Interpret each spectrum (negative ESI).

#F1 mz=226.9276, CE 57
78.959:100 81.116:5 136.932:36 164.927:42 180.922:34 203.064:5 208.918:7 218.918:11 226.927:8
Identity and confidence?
Likely inorganic or metal-containing ion. Retention time: 629 s.

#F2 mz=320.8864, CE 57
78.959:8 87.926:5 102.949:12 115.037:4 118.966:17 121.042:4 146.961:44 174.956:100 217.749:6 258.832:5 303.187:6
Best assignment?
Likely inorganic or metal-containing ion. Retention time: 634 s.

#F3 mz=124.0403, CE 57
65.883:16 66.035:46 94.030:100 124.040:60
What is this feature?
Ion C6H6NO2-, likely [M-H]- of C6H7NO2; structure open. Retention time: 687 s.
Assigned peaks: 124.040 = C6H6NO2- (precursor); 94.030 = C5H4NO- (CH2O lost); 66.035 = C4H4N- (C2H2O2 lost)

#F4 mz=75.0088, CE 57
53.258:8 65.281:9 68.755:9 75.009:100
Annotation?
Composition C2H3O3-; not identified further. This scan alone may not settle the call. Retention time: 658 s.

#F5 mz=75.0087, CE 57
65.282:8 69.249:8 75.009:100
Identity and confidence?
Ion formula probably C2H3O3-. Possibly formed in the source. Retention time: 682 s.

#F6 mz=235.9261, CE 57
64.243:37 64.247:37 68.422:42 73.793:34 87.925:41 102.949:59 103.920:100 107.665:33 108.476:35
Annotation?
Likely inorganic or metal-containing ion. Retention time: 655 s.

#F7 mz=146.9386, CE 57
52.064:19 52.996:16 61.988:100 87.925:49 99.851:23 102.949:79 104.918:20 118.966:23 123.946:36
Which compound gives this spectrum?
Likely inorganic or metal-containing ion. Retention time: 640 s.

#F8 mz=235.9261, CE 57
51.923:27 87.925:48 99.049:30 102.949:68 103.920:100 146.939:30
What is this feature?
Likely inorganic or metal-containing ion. Retention time: 680 s.

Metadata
MS platform: Thermo Q Exactive HF hybrid Orbitrap
Run type: blank
Data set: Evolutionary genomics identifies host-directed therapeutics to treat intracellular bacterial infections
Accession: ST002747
